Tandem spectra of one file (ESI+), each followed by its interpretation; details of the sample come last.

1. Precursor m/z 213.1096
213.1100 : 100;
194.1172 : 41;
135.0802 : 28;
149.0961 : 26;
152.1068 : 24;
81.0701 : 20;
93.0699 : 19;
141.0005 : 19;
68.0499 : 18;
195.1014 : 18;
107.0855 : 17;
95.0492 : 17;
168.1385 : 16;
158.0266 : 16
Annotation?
By mass alone: 68.0499 C4H6N+. No confident formula. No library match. tR 117 s.

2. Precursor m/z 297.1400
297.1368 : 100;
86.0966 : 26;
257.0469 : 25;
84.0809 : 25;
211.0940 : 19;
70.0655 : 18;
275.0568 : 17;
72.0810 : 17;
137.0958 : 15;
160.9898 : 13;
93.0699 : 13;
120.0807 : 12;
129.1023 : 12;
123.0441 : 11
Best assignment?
By mass alone: 93.0699 C7H9+, 86.0966 C5H12N+, 84.0809 C5H10N+, 72.0810 C4H10N+, 70.0655 C4H8N+. No confident formula. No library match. tR 118 s.

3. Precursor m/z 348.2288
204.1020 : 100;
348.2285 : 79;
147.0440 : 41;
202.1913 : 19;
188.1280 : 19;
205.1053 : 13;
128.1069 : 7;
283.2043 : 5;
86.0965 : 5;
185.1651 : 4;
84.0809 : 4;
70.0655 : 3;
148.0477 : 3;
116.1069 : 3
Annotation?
Ranked ion formulas (unconfirmed): C19H30N3O3+ (score 0.71, explains 82%). The first would be C19H29N3O3 as [M+H]+. Assuming C19H30N3O3+: main product ions: 204.1020 C12H14NO2+, 202.1913 C10H24N3O+, 188.1280 C9H18NO3+, 147.0440 C9H7O2+, 128.1069 C7H14NO+, 86.0965 C5H12N+. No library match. tR 118 s.

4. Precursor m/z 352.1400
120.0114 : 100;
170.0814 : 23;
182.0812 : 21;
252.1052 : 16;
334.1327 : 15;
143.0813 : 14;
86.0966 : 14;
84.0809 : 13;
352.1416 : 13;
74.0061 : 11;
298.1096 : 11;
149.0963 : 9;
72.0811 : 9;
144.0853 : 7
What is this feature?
Mass differences fit 3 H2O to 298.1096. Peaks explained: 182.0812 C9H12NO3+, 170.0814 C8H12NO3+, 120.0114 C3H6NO2S+. Ion C14H26NO7S+, likely [M+H]+ of C14H25NO7S; structure open. tR 119 s.

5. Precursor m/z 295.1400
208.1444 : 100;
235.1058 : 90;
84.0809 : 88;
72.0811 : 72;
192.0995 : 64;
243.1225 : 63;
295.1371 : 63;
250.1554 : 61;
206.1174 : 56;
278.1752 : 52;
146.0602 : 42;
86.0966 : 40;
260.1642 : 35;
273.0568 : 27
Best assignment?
By mass alone: 86.0966 C5H12N+, 84.0809 C5H10N+, 72.0811 C4H10N+. No confident formula. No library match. tR 121 s.

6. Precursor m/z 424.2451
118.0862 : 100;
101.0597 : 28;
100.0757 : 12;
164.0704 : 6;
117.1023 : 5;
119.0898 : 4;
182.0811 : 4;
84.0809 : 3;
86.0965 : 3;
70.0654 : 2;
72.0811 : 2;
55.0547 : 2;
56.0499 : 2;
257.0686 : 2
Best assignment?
Best ion formula, uncertain: C19H39NO7P+. The call may need more than this one scan. tR 123 s.

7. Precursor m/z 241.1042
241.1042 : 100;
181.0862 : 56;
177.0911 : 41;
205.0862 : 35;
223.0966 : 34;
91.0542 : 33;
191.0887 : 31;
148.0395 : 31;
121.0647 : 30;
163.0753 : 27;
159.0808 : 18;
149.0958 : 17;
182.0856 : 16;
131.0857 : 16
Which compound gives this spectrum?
By mass alone: 131.0857 C10H11+, 91.0542 C7H7+. No confident formula. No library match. tR 124 s.

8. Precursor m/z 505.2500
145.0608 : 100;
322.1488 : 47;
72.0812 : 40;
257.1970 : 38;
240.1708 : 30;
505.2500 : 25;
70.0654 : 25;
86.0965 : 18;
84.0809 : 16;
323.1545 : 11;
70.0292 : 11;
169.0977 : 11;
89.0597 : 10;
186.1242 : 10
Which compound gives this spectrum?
By mass alone: 86.0965 C5H12N+, 84.0809 C5H10N+, 72.0812 C4H10N+, 70.0654 C4H8N+, 70.0292 C3H4NO+. No confident formula. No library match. tR 124 s.

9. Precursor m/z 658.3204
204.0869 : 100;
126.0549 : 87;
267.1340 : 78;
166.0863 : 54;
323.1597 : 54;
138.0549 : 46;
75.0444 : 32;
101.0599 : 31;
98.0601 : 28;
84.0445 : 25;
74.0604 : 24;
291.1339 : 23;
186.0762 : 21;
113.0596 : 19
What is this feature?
By mass alone: 84.0445 C4H6NO+, 75.0444 C3H7O2+, 74.0604 C3H8NO+. Ranked ion formulas (unconfirmed): C33H49NNaO11+ (score 0.10, explains 100%). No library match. tR 125 s.

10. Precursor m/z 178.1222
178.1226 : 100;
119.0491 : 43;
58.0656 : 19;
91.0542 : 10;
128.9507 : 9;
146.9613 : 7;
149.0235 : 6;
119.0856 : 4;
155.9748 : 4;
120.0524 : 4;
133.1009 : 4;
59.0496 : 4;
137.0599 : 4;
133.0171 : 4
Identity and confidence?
Mass differences fit C3H9N to 119.0491. Fragments: 119.0491 C8H7O+, 91.0542 C7H7+, 58.0656 C3H8N+. [M]+ of C11H16NO; best candidate, uncertain: trimethyl(phenacyl)azanium, C[N+](C)(C)CC(=O)c1ccccc1. tR 125 s.
Structure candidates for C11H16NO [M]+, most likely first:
  trimethyl(phenacyl)azanium, C[N+](C)(C)CC(=O)c1ccccc1: 0.59
  not listed: 0.41

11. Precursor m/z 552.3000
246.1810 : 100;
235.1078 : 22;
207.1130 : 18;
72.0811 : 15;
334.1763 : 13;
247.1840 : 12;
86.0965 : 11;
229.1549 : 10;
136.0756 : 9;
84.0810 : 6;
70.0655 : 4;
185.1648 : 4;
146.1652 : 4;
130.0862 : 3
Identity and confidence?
By mass alone: 86.0965 C5H12N+, 84.0810 C5H10N+, 72.0811 C4H10N+. No confident formula. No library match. tR 127 s.

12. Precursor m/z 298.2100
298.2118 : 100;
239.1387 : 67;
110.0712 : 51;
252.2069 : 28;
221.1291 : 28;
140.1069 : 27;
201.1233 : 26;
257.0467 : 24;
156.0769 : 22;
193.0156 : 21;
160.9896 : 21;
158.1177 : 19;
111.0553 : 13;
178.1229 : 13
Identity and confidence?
No confident formula. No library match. tR 127 s.

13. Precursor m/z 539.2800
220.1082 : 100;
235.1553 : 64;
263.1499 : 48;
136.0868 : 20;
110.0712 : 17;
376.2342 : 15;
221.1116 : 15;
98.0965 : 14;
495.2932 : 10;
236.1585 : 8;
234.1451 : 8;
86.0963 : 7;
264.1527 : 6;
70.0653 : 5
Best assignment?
By mass alone: 98.0965 C6H12N+, 86.0963 C5H12N+, 70.0653 C4H8N+. No confident formula. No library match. tR 127 s.

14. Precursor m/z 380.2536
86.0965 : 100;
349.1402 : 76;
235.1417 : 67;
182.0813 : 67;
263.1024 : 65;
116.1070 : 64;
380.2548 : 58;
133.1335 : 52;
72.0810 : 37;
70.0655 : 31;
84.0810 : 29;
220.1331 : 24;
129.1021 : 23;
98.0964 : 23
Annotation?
By mass alone: 133.1335 C6H17N2O+, 86.0965 C5H12N+, 84.0810 C5H10N+, 72.0810 C4H10N+, 70.0655 C4H8N+. No confident formula. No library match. tR 128 s.

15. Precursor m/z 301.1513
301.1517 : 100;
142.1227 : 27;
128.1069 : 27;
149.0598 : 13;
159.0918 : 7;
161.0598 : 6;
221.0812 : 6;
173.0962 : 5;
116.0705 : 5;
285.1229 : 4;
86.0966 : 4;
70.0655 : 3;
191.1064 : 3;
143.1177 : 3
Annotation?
Peaks explained: 149.0598 C9H9O2+, 142.1227 C8H16NO+, 128.1069 C7H14NO+. Best ion formula, uncertain: C15H22N2NaO3+. tR 128 s.

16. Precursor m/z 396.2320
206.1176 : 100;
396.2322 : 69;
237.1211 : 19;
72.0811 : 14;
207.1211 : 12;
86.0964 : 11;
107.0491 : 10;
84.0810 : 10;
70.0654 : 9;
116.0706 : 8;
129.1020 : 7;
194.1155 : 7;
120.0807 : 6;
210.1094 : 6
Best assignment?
By mass alone: 116.0706 C5H10NO2+, 86.0964 C5H12N+, 84.0810 C5H10N+, 72.0811 C4H10N+, 70.0654 C4H8N+. No confident formula. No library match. tR 128 s.

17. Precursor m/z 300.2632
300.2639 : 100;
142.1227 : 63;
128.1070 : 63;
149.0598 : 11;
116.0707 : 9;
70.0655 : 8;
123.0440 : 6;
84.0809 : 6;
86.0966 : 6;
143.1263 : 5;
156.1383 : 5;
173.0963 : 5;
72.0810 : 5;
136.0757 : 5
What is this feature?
By mass alone: 116.0707 C5H10NO2+, 86.0966 C5H12N+, 84.0809 C5H10N+, 72.0810 C4H10N+, 70.0655 C4H8N+. Ranked ion formulas (unconfirmed): C16H34N3O2+ (score 0.84, explains 81%). The first would be C16H33N3O2 as [M+H]+. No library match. tR 130 s.

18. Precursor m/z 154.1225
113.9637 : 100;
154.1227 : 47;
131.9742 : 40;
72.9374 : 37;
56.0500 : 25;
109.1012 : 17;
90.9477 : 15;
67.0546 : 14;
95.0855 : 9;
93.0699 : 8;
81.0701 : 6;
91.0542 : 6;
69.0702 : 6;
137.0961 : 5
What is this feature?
Mass differences fit CH3NO to 109.1012. Fragments: 109.1012 C8H13+, 95.0855 C7H11+, 93.0699 C7H9+, 81.0701 C6H9+, 67.0546 C5H7+, 56.0500 C3H6N+. Ion formula C9H16NO+; adduct and structure open. Much of the strong signal is not assigned to this ion. tR 131 s.

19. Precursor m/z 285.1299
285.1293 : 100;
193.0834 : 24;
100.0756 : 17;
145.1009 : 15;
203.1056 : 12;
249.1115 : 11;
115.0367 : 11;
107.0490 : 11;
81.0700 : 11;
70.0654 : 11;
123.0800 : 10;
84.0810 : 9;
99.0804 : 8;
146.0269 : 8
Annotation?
By mass alone: 145.1009 C11H13+, 84.0810 C5H10N+, 81.0700 C6H9+, 70.0654 C4H8N+. No confident formula. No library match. tR 132 s.

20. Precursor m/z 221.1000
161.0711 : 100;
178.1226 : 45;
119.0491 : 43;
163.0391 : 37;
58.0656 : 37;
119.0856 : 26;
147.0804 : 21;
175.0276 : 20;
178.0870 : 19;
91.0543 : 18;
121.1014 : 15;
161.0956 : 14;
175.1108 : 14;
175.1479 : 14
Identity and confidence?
By mass alone: 119.0856 C9H11+, 91.0543 C7H7+, 58.0656 C3H8N+. No confident formula. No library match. tR 132 s.

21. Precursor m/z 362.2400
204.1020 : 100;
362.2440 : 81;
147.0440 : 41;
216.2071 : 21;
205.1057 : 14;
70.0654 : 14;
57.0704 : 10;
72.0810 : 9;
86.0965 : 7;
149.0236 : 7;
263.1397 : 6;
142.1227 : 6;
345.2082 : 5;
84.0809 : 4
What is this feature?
By mass alone: 86.0965 C5H12N+, 72.0810 C4H10N+, 70.0654 C4H8N+, 57.0704 C4H9+. No confident formula. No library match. tR 134 s.

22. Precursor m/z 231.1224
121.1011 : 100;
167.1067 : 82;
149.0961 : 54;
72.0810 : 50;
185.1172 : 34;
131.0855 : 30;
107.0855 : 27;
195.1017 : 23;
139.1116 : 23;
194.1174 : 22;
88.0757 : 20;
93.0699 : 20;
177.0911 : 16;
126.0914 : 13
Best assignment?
Mass differences fit 2 H2O to 195.1017, CH2O2 to 185.1172, 3 H2O to 177.0911, CH2O2 + H2O to 167.1067. By mass alone: 107.0855 C8H11+, 93.0699 C7H9+, 88.0757 C4H10NO+, 72.0810 C4H10N+. No confident formula. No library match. tR 135 s.

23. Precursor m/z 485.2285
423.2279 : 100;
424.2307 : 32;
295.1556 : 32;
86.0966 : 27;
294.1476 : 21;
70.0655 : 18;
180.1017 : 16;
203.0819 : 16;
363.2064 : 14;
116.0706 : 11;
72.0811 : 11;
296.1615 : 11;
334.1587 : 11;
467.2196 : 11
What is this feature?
Mass differences fit H2O to 467.2196. Fragment formulas: 423.2279 C25H31N2O4+, 295.1556 C16H23O5+, 294.1476 C19H20NO2+, 86.0966 C5H12N+. Best ion formula, uncertain: C26H33N2O7+. tR 135 s.

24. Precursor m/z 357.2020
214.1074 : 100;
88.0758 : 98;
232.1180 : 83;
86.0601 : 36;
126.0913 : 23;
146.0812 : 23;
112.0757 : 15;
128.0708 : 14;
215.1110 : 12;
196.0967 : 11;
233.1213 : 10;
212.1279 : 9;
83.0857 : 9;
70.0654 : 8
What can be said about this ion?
By mass alone: 146.0812 C6H12NO3+, 88.0758 C4H10NO+, 86.0601 C4H8NO+, 83.0857 C6H11+, 70.0654 C4H8N+. Ranked ion formulas (unconfirmed): C17H29N2O6+ (score 0.36, explains 92%). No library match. tR 136 s.

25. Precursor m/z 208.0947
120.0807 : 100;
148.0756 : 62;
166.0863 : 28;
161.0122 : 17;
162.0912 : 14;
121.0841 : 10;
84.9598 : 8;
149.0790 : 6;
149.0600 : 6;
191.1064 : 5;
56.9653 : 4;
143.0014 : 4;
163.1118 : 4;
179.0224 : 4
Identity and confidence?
Ion C9H15NNaO3+, likely [M+Na]+ of C9H15NO3; structure open. This ion alone may not settle the call. tR 136 s.

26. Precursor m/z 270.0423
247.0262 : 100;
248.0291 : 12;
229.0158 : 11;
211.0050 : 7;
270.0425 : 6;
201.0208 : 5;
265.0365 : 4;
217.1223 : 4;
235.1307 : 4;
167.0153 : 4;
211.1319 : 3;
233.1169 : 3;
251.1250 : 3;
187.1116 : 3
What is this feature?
Reads as iron adduct ion (FeC10H16NO4+). tR 137 s.

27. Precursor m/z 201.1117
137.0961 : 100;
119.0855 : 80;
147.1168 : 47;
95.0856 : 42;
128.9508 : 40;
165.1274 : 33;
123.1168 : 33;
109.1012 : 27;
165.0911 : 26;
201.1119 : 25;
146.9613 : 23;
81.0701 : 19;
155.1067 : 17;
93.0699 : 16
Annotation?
Mass differences fit 2 H2O to 165.0911, CH2O2 to 155.1067, CH2O2 + H2O to 137.0961. Ion C10H17O4+, likely [M+H]+ of C10H16O4; structure open. tR 138 s.

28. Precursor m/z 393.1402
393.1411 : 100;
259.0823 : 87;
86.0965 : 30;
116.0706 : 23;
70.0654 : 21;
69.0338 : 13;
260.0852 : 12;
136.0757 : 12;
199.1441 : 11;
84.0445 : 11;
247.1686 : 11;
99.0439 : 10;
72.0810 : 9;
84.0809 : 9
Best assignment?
Peaks explained: 136.0757 C8H10NO+, 116.0706 C5H10NO2+, 86.0965 C5H12N+, 84.0445 C4H6NO+, 70.0654 C4H8N+, 69.0338 C4H5O+. Ion C17H21N4O7+, likely [M+H]+ of C17H20N4O7; structure open. tR 139 s.
Structure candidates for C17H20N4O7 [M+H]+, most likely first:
  Cc1cc2nc3c(=O)[nH]c(=O)nc-3n(CC(O)C(O)C(O)CO)c2cc1CO: 0.22
  COc1cc2c(cc1C)nc1c(=O)[nH]c(=O)nc-1n2CC(O)C(O)C(O)CO: 0.18
  Cc1cc2c(cc1C)[n+]([O-])c1c(=O)[nH]c(=O)nc-1n2CC(O)C(O)C(O)CO: 0.05
  not listed: 0.55

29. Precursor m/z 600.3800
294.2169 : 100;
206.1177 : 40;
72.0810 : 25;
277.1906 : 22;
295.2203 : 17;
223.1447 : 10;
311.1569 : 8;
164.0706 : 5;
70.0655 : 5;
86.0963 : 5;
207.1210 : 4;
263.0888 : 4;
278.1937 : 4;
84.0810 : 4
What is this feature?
By mass alone: 72.0810 C4H10N+, 70.0655 C4H8N+. No confident formula. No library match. tR 139 s.

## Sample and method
Species: Rattus norvegicus
Instrument: Q Exactive
Material: feces
Study: ONR RatStudy
Accession: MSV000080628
